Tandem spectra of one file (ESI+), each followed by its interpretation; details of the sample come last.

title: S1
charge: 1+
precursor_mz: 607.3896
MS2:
439.203 = 249 C26H32O4P+ loss of C12H24
495.265 = 999 C30H40O4P+ loss of C8H16
551.329 = 250 C34H48O4P+ loss of C4H8
END
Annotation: C38H56O4P+; most likely C38H55O4P as [M+H]+. No structure assigned. Likely class: Organic phosphoric acids and derivatives. (p = 0.88). RT 21.2 min.
Possible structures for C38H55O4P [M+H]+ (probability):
- CC(C)(C)c1ccc(OP(=O)(Oc2ccc(C(C)(C)C)cc2C(C)(C)C)Oc2ccc(C(C)(C)C)cc2C(C)(C)C)cc1 (in silico): 0.16
- (2-tert-butylphenyl) bis(2,4-ditert-butylphenyl) phosphate, CC(C)(C)c1ccc(OP(=O)(Oc2ccccc2C(C)(C)C)Oc2ccc(C(C)(C)C)cc2C(C)(C)C)c(C(C)(C)C)c1: 0.04
- other: 0.80

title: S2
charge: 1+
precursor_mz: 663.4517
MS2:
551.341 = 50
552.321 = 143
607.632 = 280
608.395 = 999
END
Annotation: Tentative composition C42H64O4P+. A better scan would help confirm this. RT 21.2 min.

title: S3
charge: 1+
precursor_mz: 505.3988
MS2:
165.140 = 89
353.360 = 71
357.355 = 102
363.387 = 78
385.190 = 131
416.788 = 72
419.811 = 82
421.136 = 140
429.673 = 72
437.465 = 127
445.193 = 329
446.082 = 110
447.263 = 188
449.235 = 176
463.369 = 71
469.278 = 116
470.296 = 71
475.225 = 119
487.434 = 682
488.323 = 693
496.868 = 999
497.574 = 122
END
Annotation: Tentative composition C30H53N2O4+. A better scan would help confirm this. Much of the strong signal is not assigned to this ion. RT 19.9 min.

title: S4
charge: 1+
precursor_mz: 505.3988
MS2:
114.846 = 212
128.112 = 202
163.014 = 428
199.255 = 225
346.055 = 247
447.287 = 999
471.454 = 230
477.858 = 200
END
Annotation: Tentative composition C30H53N2O4+. A better scan would help confirm this. Much of the strong signal is not assigned to this ion. RT 20.7 min.

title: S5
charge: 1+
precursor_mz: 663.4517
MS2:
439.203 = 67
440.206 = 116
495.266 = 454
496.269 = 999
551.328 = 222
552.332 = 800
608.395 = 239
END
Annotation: Likely Tris(2,4-di-tert-butylphenyl)phosphate, CC(C)(C)c1ccc(OP(=O)(Oc2ccc(C(C)(C)C)cc2C(C)(C)C)Oc2ccc(C(C)(C)C)cc2C(C)(C)C)c(C(C)(C)C)c1 (C42H63O4P, [M+H]+). RT 21.2 min.

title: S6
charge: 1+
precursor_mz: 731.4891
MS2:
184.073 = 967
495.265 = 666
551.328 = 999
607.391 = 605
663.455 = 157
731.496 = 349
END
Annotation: Ranked ion formulas (unconfirmed): C45H68N2O4P+ 0.09. RT 21.1 min.

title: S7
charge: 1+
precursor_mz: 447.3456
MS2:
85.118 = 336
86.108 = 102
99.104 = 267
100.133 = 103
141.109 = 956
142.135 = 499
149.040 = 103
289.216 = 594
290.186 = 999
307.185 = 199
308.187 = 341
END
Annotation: Tentative composition C28H47O4+. RT 19.2 min.

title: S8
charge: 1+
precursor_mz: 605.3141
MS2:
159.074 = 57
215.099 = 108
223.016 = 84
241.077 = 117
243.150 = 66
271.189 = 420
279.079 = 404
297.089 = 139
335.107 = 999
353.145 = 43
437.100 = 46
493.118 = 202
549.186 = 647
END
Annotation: Composition C33H51O6P2+; not identified further. A better scan would help confirm this. RT 20.3 min.

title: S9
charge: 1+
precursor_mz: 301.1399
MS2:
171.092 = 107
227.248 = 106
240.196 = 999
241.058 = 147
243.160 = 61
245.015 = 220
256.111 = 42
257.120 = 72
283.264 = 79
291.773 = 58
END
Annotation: Composition C16H22NaO4+; not identified further. Another ion of the same compound would help confirm this. RT 19.2 min.

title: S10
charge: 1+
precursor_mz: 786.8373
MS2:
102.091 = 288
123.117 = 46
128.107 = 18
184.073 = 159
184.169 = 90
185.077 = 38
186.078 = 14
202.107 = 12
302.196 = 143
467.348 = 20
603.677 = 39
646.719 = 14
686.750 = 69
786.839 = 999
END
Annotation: By mass alone: 128.107 C7H14NO+, 123.117 C9H15+, 102.091 C5H12NO+. RT 19.0 min.

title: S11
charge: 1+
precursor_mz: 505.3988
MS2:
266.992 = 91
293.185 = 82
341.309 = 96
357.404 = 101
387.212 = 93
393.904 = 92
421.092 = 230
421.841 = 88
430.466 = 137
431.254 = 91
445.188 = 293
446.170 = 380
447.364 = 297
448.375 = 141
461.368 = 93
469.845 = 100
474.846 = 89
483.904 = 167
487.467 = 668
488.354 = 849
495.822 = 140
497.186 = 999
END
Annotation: Tentative composition C30H53N2O4+. A better scan would help confirm this. Much of the strong signal is not assigned to this ion. RT 19.1 min.

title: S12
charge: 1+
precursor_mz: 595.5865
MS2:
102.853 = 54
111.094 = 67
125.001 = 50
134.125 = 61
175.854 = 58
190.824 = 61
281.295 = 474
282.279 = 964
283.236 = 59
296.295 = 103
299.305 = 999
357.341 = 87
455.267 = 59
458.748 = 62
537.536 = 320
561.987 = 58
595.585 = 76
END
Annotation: Ranked ion formulas (unconfirmed): C36H75N4O2+ 0.35. RT 21.4 min.

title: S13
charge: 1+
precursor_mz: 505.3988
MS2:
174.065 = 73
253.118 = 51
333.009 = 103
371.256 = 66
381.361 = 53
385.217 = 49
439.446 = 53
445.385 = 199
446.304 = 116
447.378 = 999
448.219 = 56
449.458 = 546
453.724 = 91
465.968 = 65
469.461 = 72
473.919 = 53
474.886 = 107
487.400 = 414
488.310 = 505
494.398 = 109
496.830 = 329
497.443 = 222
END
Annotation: Tentative composition C30H53N2O4+. A better scan would help confirm this. Much of the strong signal is not assigned to this ion. RT 20.7 min.

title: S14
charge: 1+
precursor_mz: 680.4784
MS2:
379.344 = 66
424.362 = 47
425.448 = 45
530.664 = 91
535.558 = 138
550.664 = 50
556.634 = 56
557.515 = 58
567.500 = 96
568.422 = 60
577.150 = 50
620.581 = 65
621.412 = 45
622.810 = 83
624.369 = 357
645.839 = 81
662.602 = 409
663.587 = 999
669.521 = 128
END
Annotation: Tentative composition C42H67NO4P+. Another ion of the same compound would help confirm this. Much of the strong signal is not assigned to this ion. RT 21.1 min.

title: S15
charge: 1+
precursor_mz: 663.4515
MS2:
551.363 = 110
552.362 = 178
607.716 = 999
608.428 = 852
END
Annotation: Composition C42H64O4P+; not identified further. A better scan would help confirm this. Much of the strong signal is not assigned to this ion. RT 21.0 min.

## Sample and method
Sample origin: Homo sapiens
Instrument: LTQ Velos ETD
Sample: method: lipidomics LC-MS/MS positive mode; material: cerebrospinal fluid; clinical group: reference population (no known metabolic disease)
Study: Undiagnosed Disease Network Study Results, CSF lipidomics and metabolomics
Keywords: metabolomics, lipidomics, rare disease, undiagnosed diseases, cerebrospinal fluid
